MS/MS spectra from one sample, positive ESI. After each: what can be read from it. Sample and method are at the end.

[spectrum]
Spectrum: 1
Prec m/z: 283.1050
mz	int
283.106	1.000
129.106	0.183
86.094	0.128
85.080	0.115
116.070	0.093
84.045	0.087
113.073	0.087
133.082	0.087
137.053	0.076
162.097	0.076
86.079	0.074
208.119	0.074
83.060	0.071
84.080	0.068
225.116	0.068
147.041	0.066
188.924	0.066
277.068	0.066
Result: Composition C14H16N2NaO3+; not identified further. This ion alone may not settle the call. Elutes at 1.3 min.

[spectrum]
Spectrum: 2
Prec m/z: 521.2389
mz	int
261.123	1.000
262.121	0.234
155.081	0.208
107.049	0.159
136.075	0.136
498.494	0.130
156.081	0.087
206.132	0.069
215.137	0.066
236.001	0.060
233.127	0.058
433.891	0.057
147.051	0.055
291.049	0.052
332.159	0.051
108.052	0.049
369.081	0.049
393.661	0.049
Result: Composition C28H33N4O6+; not identified further. A better scan would help confirm this. Elutes at 1.3 min.
Peak assignments: 107.049: C7H7O+; 136.075: C8H10NO+; 155.081: C7H11N2O2+; 156.081: C11H10N+; 215.137: C10H19N2O3+; 233.127: C13H17N2O2+; 261.123: C14H17N2O3+; 262.121: C18H16NO+; 332.159: C17H22N3O4+; 369.081: C17H13N4O6+

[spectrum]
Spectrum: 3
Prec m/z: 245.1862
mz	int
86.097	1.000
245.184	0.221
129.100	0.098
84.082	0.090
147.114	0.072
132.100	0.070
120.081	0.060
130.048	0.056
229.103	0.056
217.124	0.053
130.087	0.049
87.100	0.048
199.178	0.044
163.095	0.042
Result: Ion C12H25N2O3+, likely [M+H]+ of C12H24N2O3; structure open. A better scan would help confirm this. Elutes at 1.3 min.
Candidates for C12H24N2O3 [M+H]+, with the chance of each: 9% Leucylleucine, CC(C)CC(N)C(=O)NC(CC(C)C)C(=O)O; 5% H-Leu-Ile-OH, CCC(C)C(NC(=O)C(N)CC(C)C)C(=O)O; 86% something else
Peak assignments: 86.097: C5H12N+; 120.081: C8H10N+; 130.087: C6H12NO2+; 199.178: C11H23N2O+ loss of CH2O2; 245.184: precursor

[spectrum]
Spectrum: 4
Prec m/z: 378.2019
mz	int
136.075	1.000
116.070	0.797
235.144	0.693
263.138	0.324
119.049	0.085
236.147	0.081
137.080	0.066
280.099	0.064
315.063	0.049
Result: Tentatively Tyr-Val-Pro, CC(C)C(NC(=O)C(N)Cc1ccc(O)cc1)C(=O)N1CCCC1C(=O)O or a related isomer (C19H27N3O5, [M+H]+). Elutes at 1.4 min.
Candidates for C19H27N3O5 [M+H]+, with the chance of each: 69% Tyr-Val-Pro, CC(C)C(NC(=O)C(N)Cc1ccc(O)cc1)C(=O)N1CCCC1C(=O)O; 12% Val-Tyr-Pro, CC(C)C(N)C(=O)NC(Cc1ccc(O)cc1)C(=O)N1CCCC1C(=O)O; 19% something else
Peak assignments: 116.070: C5H10NO2+; 119.049: C8H7O+; 136.075: C8H10NO+; 235.144: C13H19N2O2+; 263.138: C14H19N2O3+

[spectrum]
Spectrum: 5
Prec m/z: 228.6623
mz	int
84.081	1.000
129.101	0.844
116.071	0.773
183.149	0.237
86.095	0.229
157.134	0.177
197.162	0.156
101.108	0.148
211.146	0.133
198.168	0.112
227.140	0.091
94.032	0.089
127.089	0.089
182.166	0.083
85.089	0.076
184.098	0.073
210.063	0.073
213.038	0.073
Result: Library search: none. No confident formula. Elutes at 1.4 min.

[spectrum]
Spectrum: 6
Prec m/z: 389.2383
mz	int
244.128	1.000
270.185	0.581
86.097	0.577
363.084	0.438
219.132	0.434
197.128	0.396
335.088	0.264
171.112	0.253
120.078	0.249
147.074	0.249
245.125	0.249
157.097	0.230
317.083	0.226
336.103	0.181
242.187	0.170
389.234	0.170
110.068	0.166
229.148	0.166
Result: Ion formula probably C17H33N4O6+. A better scan would help confirm this. Elutes at 1.4 min.
Peak assignments: 86.097: C5H12N+; 157.097: C7H13N2O2+; 171.112: C8H15N2O2+; 197.128: C10H17N2O2+; 219.132: C9H19N2O4+; 244.128: C10H18N3O4+; 245.125: C9H17N4O4+; 270.185: C16H22N4+•; 389.234: precursor

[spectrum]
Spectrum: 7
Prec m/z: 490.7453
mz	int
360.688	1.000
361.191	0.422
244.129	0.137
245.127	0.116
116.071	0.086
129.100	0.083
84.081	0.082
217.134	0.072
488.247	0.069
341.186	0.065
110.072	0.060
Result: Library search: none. No confident formula. Low-mass fragments fit 116.071 C5H10NO2+, 84.081 C5H10N+. Elutes at 1.4 min.

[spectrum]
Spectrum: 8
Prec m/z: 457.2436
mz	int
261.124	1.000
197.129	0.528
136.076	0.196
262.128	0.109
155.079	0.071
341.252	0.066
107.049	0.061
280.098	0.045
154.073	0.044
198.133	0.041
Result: Tentatively Mabetailiamide, CC(C)C1NC(=O)C2CCCN2C(=O)C(Cc2ccc(O)cc2)NC(=O)C2CCCN2C1=O or a related isomer (C24H32N4O5, [M+H]+). Elutes at 1.4 min.
Candidates for C24H32N4O5 [M+H]+, with the chance of each: 58% Mabetailiamide, CC(C)C1NC(=O)C2CCCN2C(=O)C(Cc2ccc(O)cc2)NC(=O)C2CCCN2C1=O; 42% something else
Peak assignments: 107.049: C7H7O+; 136.076: C8H10NO+; 197.129: C10H17N2O2+; 261.124: C14H17N2O3+

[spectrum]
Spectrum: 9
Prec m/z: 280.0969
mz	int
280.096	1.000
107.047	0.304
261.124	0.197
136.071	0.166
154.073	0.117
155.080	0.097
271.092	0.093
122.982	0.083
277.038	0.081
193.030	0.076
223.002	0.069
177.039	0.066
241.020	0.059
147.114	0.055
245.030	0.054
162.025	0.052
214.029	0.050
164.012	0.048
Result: Ion formula probably C17H14NO3+. May be an in-source fragment. Elutes at 1.4 min.

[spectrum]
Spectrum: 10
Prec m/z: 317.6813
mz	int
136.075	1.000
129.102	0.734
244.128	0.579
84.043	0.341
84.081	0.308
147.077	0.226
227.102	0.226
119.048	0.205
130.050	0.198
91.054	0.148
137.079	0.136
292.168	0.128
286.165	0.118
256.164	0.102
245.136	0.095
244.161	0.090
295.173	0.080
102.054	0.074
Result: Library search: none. No confident formula. Low-mass fragments fit 102.054 C4H8NO2+, 91.054 C7H7+, 84.081 C5H10N+. Elutes at 1.5 min.

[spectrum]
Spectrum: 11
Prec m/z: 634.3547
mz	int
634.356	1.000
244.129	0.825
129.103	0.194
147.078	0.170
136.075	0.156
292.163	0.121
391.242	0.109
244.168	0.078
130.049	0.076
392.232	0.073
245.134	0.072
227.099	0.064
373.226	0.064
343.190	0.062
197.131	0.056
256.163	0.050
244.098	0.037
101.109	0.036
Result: Ion formula probably C30H48N7O8+. Elutes at 1.5 min.
Peak assignments: 129.103: C6H13N2O+; 130.049: C5H8NO3+; 136.075: C8H10NO+; 147.078: C8H9N3+•; 197.131: C15H17+; 227.099: C5H15N4O6+; 244.168: C16H22NO+; 373.226: C13H33N4O8+; 392.232: C24H30N3O2+; 634.356: precursor

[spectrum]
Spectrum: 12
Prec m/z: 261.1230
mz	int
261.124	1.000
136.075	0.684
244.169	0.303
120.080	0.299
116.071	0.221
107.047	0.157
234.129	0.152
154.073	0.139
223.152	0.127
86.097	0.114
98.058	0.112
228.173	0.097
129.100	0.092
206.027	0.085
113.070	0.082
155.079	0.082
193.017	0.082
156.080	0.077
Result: [M+H]+ of C14H16N2O3; probably cyclo(tyrosyl-prolyl), O=C1NC(Cc2ccc(O)cc2)C(=O)N2CCCC12 or a near isomer. A better scan would help confirm this. Elutes at 1.5 min.
Candidates for C14H16N2O3 [M+H]+, with the chance of each: 81% cyclo(tyrosyl-prolyl), O=C1NC(Cc2ccc(O)cc2)C(=O)N2CCCC12; 3% O=C1NC2CCCN(C2=O)C1Cc1ccc(O)cc1; 16% something else
Peak assignments: 113.070: C5H9N2O+; 116.071: C5H10NO2+; 120.080: C8H10N+; 136.075: C8H10NO+; 154.073: C7H10N2O2+•; 156.080: C11H10N+; 261.124: precursor

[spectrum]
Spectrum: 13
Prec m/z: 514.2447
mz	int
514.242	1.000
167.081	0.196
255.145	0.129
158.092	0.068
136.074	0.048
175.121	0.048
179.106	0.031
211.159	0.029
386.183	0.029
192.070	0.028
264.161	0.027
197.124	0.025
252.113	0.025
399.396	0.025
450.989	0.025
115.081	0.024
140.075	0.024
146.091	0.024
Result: Ion C21H36N7O6S+, likely [M+H]+ of C21H35N7O6S; structure open. A better scan would help confirm this. Elutes at 1.6 min.
Peak assignments: 146.091: C5H12N3O2+; 158.092: C6H12N3O2+; 167.081: C8H11N2O2+; 192.070: C7H14NO3S+; 197.124: C5H17N4O4+; 255.145: C11H19N4O3+; 514.242: precursor

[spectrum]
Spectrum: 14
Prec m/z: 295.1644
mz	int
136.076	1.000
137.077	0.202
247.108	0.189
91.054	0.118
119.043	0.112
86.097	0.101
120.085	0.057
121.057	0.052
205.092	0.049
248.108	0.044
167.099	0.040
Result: Tentatively H-Tyr-Leu-OH, CC(C)CC(NC(=O)C(N)Cc1ccc(O)cc1)C(=O)O or a related isomer (C15H22N2O4, [M+H]+). A better scan would help confirm this. Elutes at 1.6 min.
Candidates for C15H22N2O4 [M+H]+, with the chance of each: 4% H-Tyr-Leu-OH, CC(C)CC(NC(=O)C(N)Cc1ccc(O)cc1)C(=O)O; 3% H-Tyr-Ile-OH, CCC(C)C(NC(=O)C(N)Cc1ccc(O)cc1)C(=O)O; 3% CCCCC(NC(=O)C(N)Cc1ccc(O)cc1)C(=O)O; 90% something else
Peak assignments: 86.097: C5H12N+; 91.054: C7H7+; 136.076: C8H10NO+; 247.108: C13H15N2O3+ loss of C2H8O

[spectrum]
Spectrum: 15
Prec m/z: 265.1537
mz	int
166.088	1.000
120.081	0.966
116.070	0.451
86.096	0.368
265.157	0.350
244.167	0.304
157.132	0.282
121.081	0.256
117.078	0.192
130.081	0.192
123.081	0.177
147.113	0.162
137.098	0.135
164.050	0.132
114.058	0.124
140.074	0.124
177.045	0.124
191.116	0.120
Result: Composition C14H21N2O3+; not identified further. A better scan would help confirm this. Elutes at 1.6 min.

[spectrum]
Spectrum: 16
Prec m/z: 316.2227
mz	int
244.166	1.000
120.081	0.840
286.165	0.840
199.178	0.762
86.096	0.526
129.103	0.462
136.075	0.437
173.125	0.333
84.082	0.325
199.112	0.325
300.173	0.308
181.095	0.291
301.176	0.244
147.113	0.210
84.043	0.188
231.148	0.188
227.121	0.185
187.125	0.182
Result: Ion formula probably C15H30N3O4+. A better scan would help confirm this. Elutes at 1.6 min.

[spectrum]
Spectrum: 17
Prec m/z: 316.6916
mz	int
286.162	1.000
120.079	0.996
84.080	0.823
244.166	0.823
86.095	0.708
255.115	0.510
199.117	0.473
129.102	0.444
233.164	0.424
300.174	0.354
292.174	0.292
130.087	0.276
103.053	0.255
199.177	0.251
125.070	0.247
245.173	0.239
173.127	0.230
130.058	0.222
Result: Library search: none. No confident formula. Low-mass fragments fit 86.095 C5H12N+, 84.080 C5H10N+. Elutes at 1.6 min.

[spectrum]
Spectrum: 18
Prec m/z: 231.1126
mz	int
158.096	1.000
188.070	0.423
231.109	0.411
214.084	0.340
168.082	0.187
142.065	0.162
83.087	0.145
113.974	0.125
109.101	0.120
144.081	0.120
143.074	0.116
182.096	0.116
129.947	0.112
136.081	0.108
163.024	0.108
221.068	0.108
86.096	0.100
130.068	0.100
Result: Tentatively Tetrahydroharman-3-carboxylic acid, CC1NC(C(=O)O)Cc2c1[nH]c1ccccc21 or a related isomer (C13H14N2O2, [M+H]+). Elutes at 1.6 min.
Candidates for C13H14N2O2 [M+H]+, with the chance of each: 35% Tetrahydroharman-3-carboxylic acid, CC1NC(C(=O)O)Cc2c1[nH]c1ccccc21; 65% something else
Peak assignments: 142.065: C10H8N+ loss of C3H7NO2; 144.081: C10H10N+ loss of C3H5NO2; 158.096: C11H12N+ loss of C2H3NO2; 188.070: C11H10NO2+ loss of C2H5N; 214.084: C13H12NO2+ loss of NH3

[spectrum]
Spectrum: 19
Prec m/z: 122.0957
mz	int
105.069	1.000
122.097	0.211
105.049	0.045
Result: Ion formula probably C8H12N+. A better scan would help confirm this. Elutes at 1.6 min.
Peak assignments: 105.069: C8H9+ loss of NH3; 122.097: precursor

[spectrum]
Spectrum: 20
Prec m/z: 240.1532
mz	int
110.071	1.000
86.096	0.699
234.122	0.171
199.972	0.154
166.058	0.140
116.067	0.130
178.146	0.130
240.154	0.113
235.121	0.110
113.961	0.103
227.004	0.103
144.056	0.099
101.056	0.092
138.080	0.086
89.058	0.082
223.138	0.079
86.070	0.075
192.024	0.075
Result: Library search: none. No confident formula. Low-mass fragments fit 86.096 C5H12N+. Elutes at 1.6 min.

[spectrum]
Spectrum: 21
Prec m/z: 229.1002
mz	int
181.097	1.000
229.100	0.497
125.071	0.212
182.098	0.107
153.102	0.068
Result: Tentatively cyclo(methionylpropyl), CSCCC1NC(=O)C2CCCN2C1=O or a related isomer (C10H16N2O2S, [M+H]+). Elutes at 1.7 min.
Candidates for C10H16N2O2S [M+H]+, with the chance of each: 60% cyclo(methionylpropyl), CSCCC1NC(=O)C2CCCN2C1=O; 40% something else
Peak assignments: 125.071: C6H9N2O+; 153.102: C8H13N2O+ loss of C2H4OS; 181.097: C9H13N2O2+ loss of CH4S; 229.100: precursor

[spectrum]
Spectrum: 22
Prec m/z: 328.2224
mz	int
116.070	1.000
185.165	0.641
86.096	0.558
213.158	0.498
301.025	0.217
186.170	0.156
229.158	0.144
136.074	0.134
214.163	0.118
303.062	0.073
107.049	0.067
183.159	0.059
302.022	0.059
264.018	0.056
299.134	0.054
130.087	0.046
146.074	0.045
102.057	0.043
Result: Tentatively Ile-Val-Pro, CCC(C)C(N)C(=O)NC(C(=O)N1CCCC1C(=O)O)C(C)C or a related isomer (C16H29N3O4, [M+H]+). Elutes at 1.7 min.
Candidates for C16H29N3O4 [M+H]+, with the chance of each: 29% Val-Leu-Pro, CC(C)CC(NC(=O)C(N)C(C)C)C(=O)N1CCCC1C(=O)O; 14% Val-Ile-Pro, CCC(C)C(NC(=O)C(N)C(C)C)C(=O)N1CCCC1C(=O)O; 6% Ile-Val-Pro, CCC(C)C(N)C(=O)NC(C(=O)N1CCCC1C(=O)O)C(C)C; 5% Leu-Val-Pro, CC(C)CC(N)C(=O)NC(C(=O)N1CCCC1C(=O)O)C(C)C; 46% something else
Peak assignments: 86.096: C5H12N+; 107.049: C7H7O+; 116.070: C5H10NO2+; 130.087: C6H12NO2+; 136.074: C8H10NO+; 185.165: C10H21N2O+; 213.158: C11H21N2O2+; 229.158: C14H19N3+•

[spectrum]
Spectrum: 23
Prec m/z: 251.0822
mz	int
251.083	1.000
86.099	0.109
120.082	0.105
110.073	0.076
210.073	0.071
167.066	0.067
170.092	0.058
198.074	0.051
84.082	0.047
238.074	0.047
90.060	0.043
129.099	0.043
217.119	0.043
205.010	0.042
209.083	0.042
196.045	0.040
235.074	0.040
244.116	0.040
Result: Composition C10H16N2NaO2S+; not identified further. This ion alone may not settle the call. Elutes at 1.7 min.

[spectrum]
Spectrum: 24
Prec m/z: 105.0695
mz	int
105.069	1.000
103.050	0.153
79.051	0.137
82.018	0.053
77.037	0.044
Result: Composition C8H9+; not identified further. A better scan would help confirm this. Elutes at 1.8 min.

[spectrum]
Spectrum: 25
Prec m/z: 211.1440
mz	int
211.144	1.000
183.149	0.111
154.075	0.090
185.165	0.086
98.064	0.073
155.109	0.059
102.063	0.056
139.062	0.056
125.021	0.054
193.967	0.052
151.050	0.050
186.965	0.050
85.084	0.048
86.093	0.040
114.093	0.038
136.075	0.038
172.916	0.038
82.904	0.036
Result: Tentatively Cyclo(proline-leucine), CC(C)CC1NC(=O)C2CCCN2C1=O or a related isomer (C11H18N2O2, [M+H]+). Elutes at 1.8 min.

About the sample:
Source given for the study: Homo sapiens
Mass spectrometer: maXis
Sample: extract: SPE, 100% methanol elution; setting: anaerobic; medium: tryptic soy broth; method: C18 reverse phase, positive ESI, maXis Impact HD; strain: Gardnerella vaginalis JCP7276; material: culture supernatant
Data set: HMP cultures full set
